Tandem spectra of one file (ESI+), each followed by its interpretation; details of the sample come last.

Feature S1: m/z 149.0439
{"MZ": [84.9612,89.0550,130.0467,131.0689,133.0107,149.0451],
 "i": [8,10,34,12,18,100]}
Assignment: Best ion formula, uncertain: C5H9O5+. This ion alone may not settle the call. Eluted at 31 s.

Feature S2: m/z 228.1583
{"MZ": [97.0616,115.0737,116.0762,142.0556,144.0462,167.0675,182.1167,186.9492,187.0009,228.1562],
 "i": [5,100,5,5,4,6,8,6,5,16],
 "ann": ["","C6H11O2+","","","","","C10H16NO2+","","","precursor"]}
Assignment: Best ion formula, uncertain: C12H22NO3+. A better scan would help confirm this. Confidence 0.76. Eluted at 88 s.

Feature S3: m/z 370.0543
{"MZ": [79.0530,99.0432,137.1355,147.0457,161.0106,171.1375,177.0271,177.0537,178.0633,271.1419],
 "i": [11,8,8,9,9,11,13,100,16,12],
 "ann": ["C6H7+","C5H7O2+","","","","","","C10H9O3+","",""]}
Assignment: Best ion formula, uncertain: C13H17KNO9+. This ion alone may not settle the call. Confidence 0.70. Eluted at 91 s.

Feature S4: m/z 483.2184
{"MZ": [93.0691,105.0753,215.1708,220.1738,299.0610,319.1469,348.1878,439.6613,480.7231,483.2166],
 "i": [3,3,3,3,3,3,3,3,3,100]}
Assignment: Best ion formula, uncertain: C22H36NaO10+. The call may need more than this one scan. Eluted at 227 s.

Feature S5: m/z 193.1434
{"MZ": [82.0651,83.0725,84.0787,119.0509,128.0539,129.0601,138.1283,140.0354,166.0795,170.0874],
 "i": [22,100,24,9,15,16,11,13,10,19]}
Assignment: Small ions: 138.1283 C9H16N+, 82.0651 C5H8N+. Formula: undetermined. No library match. Eluted at 309 s.

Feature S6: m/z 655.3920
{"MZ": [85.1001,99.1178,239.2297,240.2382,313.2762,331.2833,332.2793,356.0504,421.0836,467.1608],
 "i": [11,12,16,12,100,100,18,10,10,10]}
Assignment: Best ion formula, uncertain: C31H59O14+. Eluted at 416 s.

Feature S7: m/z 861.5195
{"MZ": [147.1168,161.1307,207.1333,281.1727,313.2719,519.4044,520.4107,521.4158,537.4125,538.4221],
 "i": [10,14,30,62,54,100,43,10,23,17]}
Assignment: Losses from the precursor: C12H20O10 to 537.4125. Small ions: 147.1168 C11H15+. Formula: undetermined. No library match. Eluted at 564 s.

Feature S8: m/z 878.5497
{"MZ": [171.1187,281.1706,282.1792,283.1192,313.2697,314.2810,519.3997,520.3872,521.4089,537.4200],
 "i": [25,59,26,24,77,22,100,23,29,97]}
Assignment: Formula: undetermined. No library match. Eluted at 564 s.

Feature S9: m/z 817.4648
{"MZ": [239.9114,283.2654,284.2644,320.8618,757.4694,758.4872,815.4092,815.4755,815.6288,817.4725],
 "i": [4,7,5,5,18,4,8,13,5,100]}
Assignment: Best ion formula, uncertain: C40H74KO14+. This ion alone may not settle the call. Eluted at 847 s.

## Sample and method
Species: Citrus sinensis
Instrument: maXis 4G
Material: leaf
Extract: ethanol (100%)
Dataset: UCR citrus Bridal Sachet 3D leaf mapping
